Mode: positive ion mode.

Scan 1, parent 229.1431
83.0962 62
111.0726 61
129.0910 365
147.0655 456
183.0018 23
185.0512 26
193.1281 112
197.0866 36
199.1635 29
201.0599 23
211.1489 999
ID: Composition C12H21O4+; not identified further. This scan alone may not settle the call. Much of the strong signal is not assigned to this ion. tR 8.3 min.

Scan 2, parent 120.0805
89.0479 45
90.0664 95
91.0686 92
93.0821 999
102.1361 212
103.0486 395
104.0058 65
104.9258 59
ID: Tentative composition C8H10N+. This scan alone may not settle the call. Much of the strong signal is not assigned to this ion. tR 8.2 min.

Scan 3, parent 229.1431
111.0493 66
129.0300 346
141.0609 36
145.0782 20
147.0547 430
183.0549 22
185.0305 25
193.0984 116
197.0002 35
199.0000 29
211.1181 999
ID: Composition C12H21O4+; not identified further. This scan alone may not settle the call. Much of the strong signal is not assigned to this ion. tR 8.3 min.

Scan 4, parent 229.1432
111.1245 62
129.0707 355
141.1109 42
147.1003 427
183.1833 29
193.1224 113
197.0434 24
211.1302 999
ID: Tentative composition C12H21O4+. tR 8.2 min.

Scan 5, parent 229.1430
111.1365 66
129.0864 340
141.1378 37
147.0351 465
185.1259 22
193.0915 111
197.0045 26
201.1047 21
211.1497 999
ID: Tentative composition C12H21O4+. This scan alone may not settle the call. Much of the strong signal is not assigned to this ion. tR 8.2 min.

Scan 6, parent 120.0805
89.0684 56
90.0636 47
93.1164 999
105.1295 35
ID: Tentative composition C8H10N+. This scan alone may not settle the call. Much of the strong signal is not assigned to this ion. tR 8.2 min.

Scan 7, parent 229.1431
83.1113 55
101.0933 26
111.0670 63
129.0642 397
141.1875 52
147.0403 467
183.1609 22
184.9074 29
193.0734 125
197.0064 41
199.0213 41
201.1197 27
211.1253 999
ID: Tentative composition C12H21O4+. This scan alone may not settle the call. Much of the strong signal is not assigned to this ion. tR 8.3 min.

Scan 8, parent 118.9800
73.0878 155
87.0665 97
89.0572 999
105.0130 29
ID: Reads as inorganic or metal-containing ion. This scan alone may not settle the call. tR 8.3 min.

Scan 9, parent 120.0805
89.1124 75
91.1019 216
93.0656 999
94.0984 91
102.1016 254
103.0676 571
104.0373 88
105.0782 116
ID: Tentative composition C8H10N+. This scan alone may not settle the call. Much of the strong signal is not assigned to this ion. tR 8.2 min.

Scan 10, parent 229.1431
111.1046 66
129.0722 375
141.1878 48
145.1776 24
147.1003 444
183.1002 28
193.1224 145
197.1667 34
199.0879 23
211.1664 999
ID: Composition C12H21O4+; not identified further. This scan alone may not settle the call. Much of the strong signal is not assigned to this ion. tR 8.2 min.

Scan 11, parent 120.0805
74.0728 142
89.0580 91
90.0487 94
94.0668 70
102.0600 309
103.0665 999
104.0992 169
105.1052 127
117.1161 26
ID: Tentative composition C8H10N+. This scan alone may not settle the call. Much of the strong signal is not assigned to this ion. tR 8.2 min.

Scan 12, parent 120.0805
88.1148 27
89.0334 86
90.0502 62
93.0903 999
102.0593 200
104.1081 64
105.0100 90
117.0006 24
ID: Tentative composition C8H10N+. This scan alone may not settle the call. Much of the strong signal is not assigned to this ion. tR 8.3 min.

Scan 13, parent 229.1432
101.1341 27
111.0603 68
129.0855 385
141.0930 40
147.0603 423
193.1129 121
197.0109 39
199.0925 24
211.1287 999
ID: Tentative composition C12H21O4+. This scan alone may not settle the call. tR 8.2 min.

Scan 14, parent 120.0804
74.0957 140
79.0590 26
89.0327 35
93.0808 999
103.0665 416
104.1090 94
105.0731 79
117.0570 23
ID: Tentative composition C8H10N+. This scan alone may not settle the call. Much of the strong signal is not assigned to this ion. tR 8.2 min.

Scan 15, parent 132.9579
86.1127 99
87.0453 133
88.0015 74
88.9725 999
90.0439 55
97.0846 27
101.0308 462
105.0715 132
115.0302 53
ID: Reads as inorganic or metal-containing ion. This scan alone may not settle the call. tR 8.3 min.

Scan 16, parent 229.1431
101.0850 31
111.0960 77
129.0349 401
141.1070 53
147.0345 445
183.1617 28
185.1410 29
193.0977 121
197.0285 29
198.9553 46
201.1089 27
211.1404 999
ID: Composition C12H21O4+; not identified further. This scan alone may not settle the call. Much of the strong signal is not assigned to this ion. tR 8.3 min.

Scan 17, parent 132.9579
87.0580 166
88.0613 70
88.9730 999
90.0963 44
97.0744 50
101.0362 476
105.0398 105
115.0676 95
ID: Reads as inorganic or metal-containing ion. This scan alone may not settle the call. tR 8.4 min.

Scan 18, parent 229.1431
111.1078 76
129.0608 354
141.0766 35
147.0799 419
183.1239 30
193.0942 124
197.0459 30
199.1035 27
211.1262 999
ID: Tentative composition C12H21O4+. This scan alone may not settle the call. Much of the strong signal is not assigned to this ion. tR 8.2 min.

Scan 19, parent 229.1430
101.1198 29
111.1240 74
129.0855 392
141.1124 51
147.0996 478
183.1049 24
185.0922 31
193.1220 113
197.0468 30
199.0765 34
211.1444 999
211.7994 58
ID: Tentative composition C12H21O4+. This scan alone may not settle the call. Much of the strong signal is not assigned to this ion. tR 8.3 min.

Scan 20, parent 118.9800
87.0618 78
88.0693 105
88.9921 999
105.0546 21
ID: Reads as inorganic or metal-containing ion. This scan alone may not settle the call. tR 8.4 min.

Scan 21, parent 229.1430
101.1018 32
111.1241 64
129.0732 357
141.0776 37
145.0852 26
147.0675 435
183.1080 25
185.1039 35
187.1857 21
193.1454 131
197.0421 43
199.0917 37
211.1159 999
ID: Tentative composition C12H21O4+. This scan alone may not settle the call. Much of the strong signal is not assigned to this ion. tR 8.4 min.

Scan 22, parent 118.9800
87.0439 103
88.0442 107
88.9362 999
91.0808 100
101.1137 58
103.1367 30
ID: Reads as inorganic or metal-containing ion. This scan alone may not settle the call. tR 8.4 min.

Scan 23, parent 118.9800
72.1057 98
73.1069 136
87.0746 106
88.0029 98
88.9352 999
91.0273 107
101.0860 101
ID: Reads as inorganic or metal-containing ion. This scan alone may not settle the call. tR 8.3 min.

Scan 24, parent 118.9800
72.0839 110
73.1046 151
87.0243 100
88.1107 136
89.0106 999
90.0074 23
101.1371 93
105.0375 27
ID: Reads as inorganic or metal-containing ion. This scan alone may not settle the call. tR 8.3 min.

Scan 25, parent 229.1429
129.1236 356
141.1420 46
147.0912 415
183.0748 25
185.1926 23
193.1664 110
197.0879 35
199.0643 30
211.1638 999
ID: Composition C12H21O4+; not identified further. This scan alone may not settle the call. Much of the strong signal is not assigned to this ion. tR 8.3 min.

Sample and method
Acquired on: LTQ Orbitrap Velos (Thermo Scientific)
Run type: pooled QC
Dataset: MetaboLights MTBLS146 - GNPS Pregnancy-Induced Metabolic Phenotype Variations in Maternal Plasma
